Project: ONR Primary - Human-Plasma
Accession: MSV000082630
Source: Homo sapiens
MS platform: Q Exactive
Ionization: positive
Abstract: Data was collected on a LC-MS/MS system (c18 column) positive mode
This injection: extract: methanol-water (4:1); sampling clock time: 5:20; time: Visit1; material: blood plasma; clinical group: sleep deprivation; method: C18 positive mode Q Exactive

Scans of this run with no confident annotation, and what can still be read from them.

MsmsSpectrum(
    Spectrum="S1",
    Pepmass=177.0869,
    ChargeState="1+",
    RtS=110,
    peaks={56.0499: (28, "C3H6N+ loss of C3H7NO4"), 58.0653: (5, "C3H8N+ loss of C3H5NO4"), 91.0541: 4, 102.0548: (100, "C4H8NO2+ (*CCNCC(=O)O)"), 119.0495: 21}
)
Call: Likely Ethylenediaminediacetic acid, O=C(O)CNCCNCC(=O)O (C6H12N2O4, [M+H]+). Class: Carboxylic acids and derivatives.
Possible structures for C6H12N2O4 [M+H]+ (probability): Ethylenediaminediacetic acid, O=C(O)CNCCNCC(=O)O (71%); 2-[2-aminoethyl(carboxymethyl)amino]acetic acid, NCCN(CC(=O)O)CC(=O)O (11%); none of these (18%)

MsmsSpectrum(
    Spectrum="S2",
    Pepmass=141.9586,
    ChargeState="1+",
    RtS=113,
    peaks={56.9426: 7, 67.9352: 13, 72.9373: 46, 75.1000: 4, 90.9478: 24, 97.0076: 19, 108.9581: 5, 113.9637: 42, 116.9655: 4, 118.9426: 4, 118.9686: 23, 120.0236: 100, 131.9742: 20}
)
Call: Reads as inorganic or metal-containing ion.

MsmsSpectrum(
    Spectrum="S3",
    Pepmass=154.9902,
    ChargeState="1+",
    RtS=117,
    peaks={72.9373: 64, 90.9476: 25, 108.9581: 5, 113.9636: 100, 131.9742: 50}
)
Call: Reads as inorganic or metal-containing ion.

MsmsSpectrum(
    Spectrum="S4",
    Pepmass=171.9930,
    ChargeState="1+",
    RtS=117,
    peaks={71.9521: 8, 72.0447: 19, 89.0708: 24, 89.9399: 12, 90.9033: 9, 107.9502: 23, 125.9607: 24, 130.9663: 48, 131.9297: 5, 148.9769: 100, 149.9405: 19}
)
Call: Reads as inorganic or metal-containing ion.

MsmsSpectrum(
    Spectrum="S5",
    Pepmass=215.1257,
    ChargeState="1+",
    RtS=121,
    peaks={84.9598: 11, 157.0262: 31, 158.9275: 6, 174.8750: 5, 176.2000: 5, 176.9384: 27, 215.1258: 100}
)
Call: Reads as inorganic or metal-containing ion. A better scan would help confirm this.

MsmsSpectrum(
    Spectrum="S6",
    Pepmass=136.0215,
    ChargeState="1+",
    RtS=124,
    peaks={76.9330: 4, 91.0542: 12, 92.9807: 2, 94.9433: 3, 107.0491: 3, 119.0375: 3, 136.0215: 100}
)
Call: Reads as inorganic or metal-containing ion. A better scan would help confirm this.

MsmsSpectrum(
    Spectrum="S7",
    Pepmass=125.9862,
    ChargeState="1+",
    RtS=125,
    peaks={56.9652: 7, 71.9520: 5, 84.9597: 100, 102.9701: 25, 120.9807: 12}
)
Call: Probably not a sample metabolite as such: calcium adduct ion, CaC3H4NO2+.

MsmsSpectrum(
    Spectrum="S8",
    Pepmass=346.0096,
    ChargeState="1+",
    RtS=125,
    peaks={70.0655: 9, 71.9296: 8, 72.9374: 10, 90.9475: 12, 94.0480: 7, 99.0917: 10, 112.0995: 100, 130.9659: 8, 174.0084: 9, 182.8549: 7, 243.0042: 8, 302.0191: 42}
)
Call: Mass differences fit CO2 to 302.0191. Low-mass fragments fit 99.0917 C5H11N2+, 70.0655 C4H8N+.

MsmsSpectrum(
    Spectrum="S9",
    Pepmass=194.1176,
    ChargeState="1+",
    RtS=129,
    peaks={58.0655: (17, "C3H8N+ loss of C8H8O2"), 71.9522: 5, 107.0490: (4, "C7H7O+ loss of C4H9NO"), 130.9891: 3, 135.0439: (66, "C8H7O2+ loss of C3H9N"), 136.0472: 3, 194.1174: (100, "C11H16NO2+ (precursor)")}
)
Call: Tentatively (4-carboxyphenyl)methyl-trimethylazanium, C[N+](C)(C)Cc1ccc(C(=O)O)cc1 or a related isomer (C11H16NO2, [M]+).
Possible structures for C11H16NO2 [M]+ (probability): (4-carboxyphenyl)methyl-trimethylazanium, C[N+](C)(C)Cc1ccc(C(=O)O)cc1 (39%); (3-carboxyphenyl)methyl-trimethylazanium, C[N+](C)(C)Cc1cccc(C(=O)O)c1 (6%); none of these (55%)

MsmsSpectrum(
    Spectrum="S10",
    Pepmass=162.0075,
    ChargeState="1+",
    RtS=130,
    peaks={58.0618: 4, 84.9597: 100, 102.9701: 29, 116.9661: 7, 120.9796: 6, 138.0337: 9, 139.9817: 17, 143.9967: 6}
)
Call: Reads as inorganic or metal-containing ion.

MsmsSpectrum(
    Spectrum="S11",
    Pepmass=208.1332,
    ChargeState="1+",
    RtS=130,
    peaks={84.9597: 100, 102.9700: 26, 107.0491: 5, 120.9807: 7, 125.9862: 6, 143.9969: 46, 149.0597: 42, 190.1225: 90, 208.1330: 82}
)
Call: Composition C12H18NO2+; not identified further. A better scan would help confirm this.

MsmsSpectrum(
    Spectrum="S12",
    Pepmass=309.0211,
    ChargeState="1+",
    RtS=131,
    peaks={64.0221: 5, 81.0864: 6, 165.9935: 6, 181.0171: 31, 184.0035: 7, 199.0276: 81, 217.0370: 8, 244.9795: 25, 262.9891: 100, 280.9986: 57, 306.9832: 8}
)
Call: Probably not a sample metabolite as such: calcium adduct ion, CaC11H13N2O4S+.

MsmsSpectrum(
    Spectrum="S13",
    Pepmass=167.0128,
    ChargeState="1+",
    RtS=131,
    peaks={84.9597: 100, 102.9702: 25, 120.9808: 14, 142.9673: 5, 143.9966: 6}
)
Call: Reads as inorganic or metal-containing ion.

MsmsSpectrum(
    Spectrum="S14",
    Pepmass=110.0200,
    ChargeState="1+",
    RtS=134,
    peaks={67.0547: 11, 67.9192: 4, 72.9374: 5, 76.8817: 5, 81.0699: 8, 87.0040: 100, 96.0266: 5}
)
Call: Probably not a sample metabolite as such: magnesium adduct ion, MgC2H4N3O+. A better scan would help confirm this.

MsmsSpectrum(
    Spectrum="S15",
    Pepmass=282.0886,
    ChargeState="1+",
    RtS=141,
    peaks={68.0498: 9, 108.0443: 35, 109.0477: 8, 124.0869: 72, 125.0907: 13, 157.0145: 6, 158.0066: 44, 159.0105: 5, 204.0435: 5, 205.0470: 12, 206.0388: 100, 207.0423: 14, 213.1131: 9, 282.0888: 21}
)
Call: Low-mass fragments fit 124.0869 C6H10N3+, 108.0443 C6H6NO+, 68.0498 C4H6N+.

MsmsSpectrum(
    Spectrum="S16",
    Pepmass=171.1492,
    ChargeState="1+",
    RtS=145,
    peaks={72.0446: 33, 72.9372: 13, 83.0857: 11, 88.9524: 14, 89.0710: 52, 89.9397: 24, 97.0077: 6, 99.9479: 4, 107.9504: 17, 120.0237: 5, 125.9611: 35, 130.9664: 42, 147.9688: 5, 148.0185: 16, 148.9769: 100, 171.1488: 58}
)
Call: Tentative composition C9H19N2O+. Much of the strong signal is not assigned to this ion.

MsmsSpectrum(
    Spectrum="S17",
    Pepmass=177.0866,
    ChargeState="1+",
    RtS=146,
    peaks={55.9576: 6, 56.0499: (26, "C3H6N+ loss of C3H7NO4"), 58.0654: (8, "C3H8N+ loss of C3H5NO4"), 89.0378: 6, 91.0544: 7, 102.0549: (100, "C4H8NO2+ (*CCNCC(=O)O)"), 108.8593: 7, 119.0490: 33, 143.8716: 6, 145.0279: 9, 158.8460: 8, 177.0887: (8, "C6H13N2O4+ (precursor)")}
)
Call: Likely Ethylenediaminediacetic acid, O=C(O)CNCCNCC(=O)O (C6H12N2O4, [M+H]+). Class: Carboxylic acids and derivatives. A better scan would help confirm this.
Possible structures for C6H12N2O4 [M+H]+ (probability): Ethylenediaminediacetic acid, O=C(O)CNCCNCC(=O)O (77%); none of these (23%)

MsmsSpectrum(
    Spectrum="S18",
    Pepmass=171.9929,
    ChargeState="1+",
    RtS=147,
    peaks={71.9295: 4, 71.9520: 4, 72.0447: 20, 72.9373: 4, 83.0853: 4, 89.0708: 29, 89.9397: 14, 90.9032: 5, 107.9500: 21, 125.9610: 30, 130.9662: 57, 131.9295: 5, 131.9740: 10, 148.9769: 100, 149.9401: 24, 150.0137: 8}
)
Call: Reads as inorganic or metal-containing ion.

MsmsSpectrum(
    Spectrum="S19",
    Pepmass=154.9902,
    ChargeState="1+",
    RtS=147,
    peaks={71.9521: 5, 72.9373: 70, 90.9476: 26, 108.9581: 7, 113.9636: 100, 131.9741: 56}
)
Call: Reads as inorganic or metal-containing ion.
